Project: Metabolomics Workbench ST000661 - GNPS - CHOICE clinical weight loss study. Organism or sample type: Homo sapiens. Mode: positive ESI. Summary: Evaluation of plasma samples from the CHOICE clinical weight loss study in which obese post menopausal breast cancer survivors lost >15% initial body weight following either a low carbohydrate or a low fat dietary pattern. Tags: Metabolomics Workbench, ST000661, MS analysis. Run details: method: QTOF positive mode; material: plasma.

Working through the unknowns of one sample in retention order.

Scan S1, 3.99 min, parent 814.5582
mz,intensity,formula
125.0004,8,C2H6O4P+
184.0727,161,C5H15NO4P+
674.4353,16,C35H65NO9P+
714.4794,18,C39H71O9P+•
714.5137,6,
778.5405,6,
796.4919,6,
796.5493,80,C44H79NO9P+ (loss of H2O)
811.9516,6,
811.9774,9,
814.5580,999,precursor
Result: C44H81NO10P+; most likely C44H80NO10P as [M+H]+. No structure assigned. Likely class: Glycerophospholipids.

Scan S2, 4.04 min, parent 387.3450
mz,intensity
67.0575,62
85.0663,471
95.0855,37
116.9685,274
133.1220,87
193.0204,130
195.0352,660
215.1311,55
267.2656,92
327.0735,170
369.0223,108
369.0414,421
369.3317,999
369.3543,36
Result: C23H47O4+; most likely C23H46O4 as [M+H]+. No structure assigned.

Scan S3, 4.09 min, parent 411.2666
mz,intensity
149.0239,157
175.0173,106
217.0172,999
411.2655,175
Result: Tentative formulas, best first: C22H39N2O3S+ 0.38.

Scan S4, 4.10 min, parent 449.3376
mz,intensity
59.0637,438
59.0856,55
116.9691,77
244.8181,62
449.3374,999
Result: Best ion formula, uncertain: C29H46NaO2+. This ion alone may not settle the call.

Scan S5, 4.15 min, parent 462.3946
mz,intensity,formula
97.1000,31,
123.1177,45,C9H15+
135.0803,29,
151.0723,65,
153.0525,39,
166.0868,84,C9H12NO2+
171.1266,33,
189.0980,34,
203.1060,49,C13H15O2+
231.1338,47,
335.3281,46,
341.0145,69,
379.1641,49,
399.3638,87,C28H47O+ (loss of CH5NO2)
415.3491,76,
427.3626,161,
429.0975,90,
444.3837,776,C29H50NO2+ (loss of H2O)
444.4140,53,
445.1209,79,
445.3705,224,C29H49O3+ (loss of NH3)
462.3929,999,precursor
Result: Composition C29H52NO3+; not identified further. This scan alone may not settle the call.

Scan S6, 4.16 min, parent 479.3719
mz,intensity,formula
57.0736,37,
71.0903,35,
151.0752,80,C9H11O2+
153.0538,186,C8H9O3+
165.0904,117,C10H13O2+
177.0894,67,
179.1057,35,C11H15O2+
191.1059,42,C12H15O2+
193.1217,48,C12H17O2+
237.1477,48,C14H21O3+
251.1618,58,
265.1779,73,
279.1975,77,
293.2090,67,
307.2260,113,C19H31O3+
321.2427,53,C20H33O3+
335.2601,56,C21H35O3+
349.2701,43,
391.3226,106,C25H43O3+ (loss of C4H8O2)
419.3543,362,C27H47O3+ (loss of C2H4O2)
461.3643,248,C29H49O4+ (loss of H2O)
479.3735,999,precursor
Result: C29H51O5+; most likely C29H50O5 as [M+H]+. No structure assigned.

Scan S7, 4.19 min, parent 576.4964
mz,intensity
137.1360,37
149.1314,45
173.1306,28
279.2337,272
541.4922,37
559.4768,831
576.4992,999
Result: Best ion formula, uncertain: C36H66NO4+. This scan alone may not settle the call.

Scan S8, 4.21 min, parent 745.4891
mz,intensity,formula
163.1119,44,C11H15O+
219.1742,999,C15H23O+
728.4626,119,C44H62N3O6+ (loss of NH3)
745.4897,806,precursor
Result: Tentatively CC(C)(C)c1cc(Cn2c(=O)n(Cc3cc(C(C)(C)C)c(O)c(C(C)(C)C)c3)c(=O)n(Cc3cc(C(C)(C)C)c(O)c(C(C)(C)C)c3)c2=O)ccc1O (C44H61N3O6, [M+NH4]+). Likely class: Benzene and substituted derivatives.
Structure candidates for C44H61N3O6 [M+NH4]+, most likely first: CC(C)(C)c1cc(Cn2c(=O)n(Cc3cc(C(C)(C)C)c(O)c(C(C)(C)C)c3)c(=O)n(Cc3cc(C(C)(C)C)c(O)c(C(C)(C)C)c3)c2=O)ccc1O, p=67% | other, p=33%

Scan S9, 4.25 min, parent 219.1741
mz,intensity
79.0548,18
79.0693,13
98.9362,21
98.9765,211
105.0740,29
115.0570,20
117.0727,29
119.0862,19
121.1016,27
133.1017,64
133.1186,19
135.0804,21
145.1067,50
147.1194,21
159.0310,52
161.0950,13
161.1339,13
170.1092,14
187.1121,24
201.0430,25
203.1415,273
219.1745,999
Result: Composition C15H23O+; not identified further. This scan alone may not settle the call.

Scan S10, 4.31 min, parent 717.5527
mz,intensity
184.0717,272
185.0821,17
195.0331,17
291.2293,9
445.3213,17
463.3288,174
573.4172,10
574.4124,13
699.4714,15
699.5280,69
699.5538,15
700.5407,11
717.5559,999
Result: Best ion formula, uncertain: C39H78N2O7P+. This scan alone may not settle the call.

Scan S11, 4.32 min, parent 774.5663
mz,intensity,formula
184.0730,307,C5H15NO4P+
756.5542,999,C42H79NO8P+ (loss of H2O)
774.5629,851,precursor
Result: Probably PC 34:2;O, C42H80NO9P, as [M+H]+.

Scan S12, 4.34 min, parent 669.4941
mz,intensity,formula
146.9822,13,
446.4427,18,
464.4587,11,
486.4270,264,C30H57NNaO2+
610.4193,343,C32H62NNaO6P+ (loss of C3H9N)
636.0166,19,
669.4929,999,precursor
Result: A weak lead: SM 30:1;O2, C35H71N2O6P, [M+Na]+.

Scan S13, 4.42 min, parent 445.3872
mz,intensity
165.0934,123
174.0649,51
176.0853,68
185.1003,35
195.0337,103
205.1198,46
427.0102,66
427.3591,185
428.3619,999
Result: Mass differences fit NH3 to 428.3619. Tentative formulas, best first: C27H49N4O+ 0.44.

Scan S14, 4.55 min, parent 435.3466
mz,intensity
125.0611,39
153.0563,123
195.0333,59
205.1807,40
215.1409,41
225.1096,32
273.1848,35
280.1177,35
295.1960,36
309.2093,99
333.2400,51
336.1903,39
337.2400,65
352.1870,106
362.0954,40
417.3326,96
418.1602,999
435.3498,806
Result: Best ion formula, uncertain: C27H47O4+. This scan alone may not settle the call.

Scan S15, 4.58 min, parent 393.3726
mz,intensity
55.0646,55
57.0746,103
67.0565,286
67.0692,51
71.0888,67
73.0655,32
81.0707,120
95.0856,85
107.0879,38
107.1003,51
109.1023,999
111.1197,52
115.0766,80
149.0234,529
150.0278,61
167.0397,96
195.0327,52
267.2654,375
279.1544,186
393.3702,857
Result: Small ions: 95.0856 C7H11+, 81.0707 C6H9+.

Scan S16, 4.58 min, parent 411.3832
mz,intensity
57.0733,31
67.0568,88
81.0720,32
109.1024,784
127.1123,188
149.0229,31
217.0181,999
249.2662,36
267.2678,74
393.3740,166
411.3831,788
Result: Best ion formula, uncertain: C26H51O3+.

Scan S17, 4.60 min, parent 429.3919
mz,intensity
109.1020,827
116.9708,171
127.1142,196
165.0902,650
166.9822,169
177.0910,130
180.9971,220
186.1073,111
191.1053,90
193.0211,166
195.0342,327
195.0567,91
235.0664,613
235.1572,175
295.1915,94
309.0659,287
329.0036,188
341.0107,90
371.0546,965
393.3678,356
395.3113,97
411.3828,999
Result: Best ion formula, uncertain: C26H53O4+.

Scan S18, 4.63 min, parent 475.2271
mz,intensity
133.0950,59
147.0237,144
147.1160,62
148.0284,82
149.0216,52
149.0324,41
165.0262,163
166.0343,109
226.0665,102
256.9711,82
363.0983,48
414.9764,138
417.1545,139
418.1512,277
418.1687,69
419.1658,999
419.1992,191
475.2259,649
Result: Mass differences fit C4H8 to 419.1658. Small ions: 147.1160 C11H15+.

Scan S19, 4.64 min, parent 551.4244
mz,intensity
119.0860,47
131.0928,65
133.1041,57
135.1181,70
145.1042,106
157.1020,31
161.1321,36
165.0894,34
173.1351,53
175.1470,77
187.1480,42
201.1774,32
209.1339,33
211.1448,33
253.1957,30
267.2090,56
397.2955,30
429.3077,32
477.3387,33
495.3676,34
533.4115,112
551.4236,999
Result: Best ion formula, uncertain: C40H55O+.

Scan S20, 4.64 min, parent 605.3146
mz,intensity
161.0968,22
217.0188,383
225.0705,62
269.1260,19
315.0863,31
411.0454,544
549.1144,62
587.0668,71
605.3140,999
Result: Best ion formula, uncertain: C33H51O6P2+.

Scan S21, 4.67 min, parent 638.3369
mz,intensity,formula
223.0519,81,C11H12O3P+
271.2060,68,C19H27O+
279.1148,93,C15H20O3P+
335.1772,109,C19H28O3P+
397.0600,33,
453.1226,149,C21H27O7P2+
509.1849,438,C25H35O7P2+
565.2468,352,C29H43O7P2+ (loss of C4H11N)
621.3090,999,C33H51O7P2+ (loss of NH3)
638.3355,137,precursor
Result: Best ion formula, uncertain: C33H54NO7P2+.
Structure candidates for C33H50O7P2 [M+NH4]+, most likely first: CC(C)(C)c1ccc(OP2OCC3(CO2)COP(=O)(Oc2ccc(C(C)(C)C)cc2C(C)(C)C)OC3)c(C(C)(C)C)c1, p=39% | other, p=61%

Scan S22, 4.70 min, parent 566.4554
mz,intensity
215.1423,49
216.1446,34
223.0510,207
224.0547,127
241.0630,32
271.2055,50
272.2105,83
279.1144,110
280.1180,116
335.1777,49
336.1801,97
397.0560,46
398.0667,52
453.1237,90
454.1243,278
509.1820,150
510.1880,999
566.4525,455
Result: Best ion formula, uncertain: C30H65NO6P+.
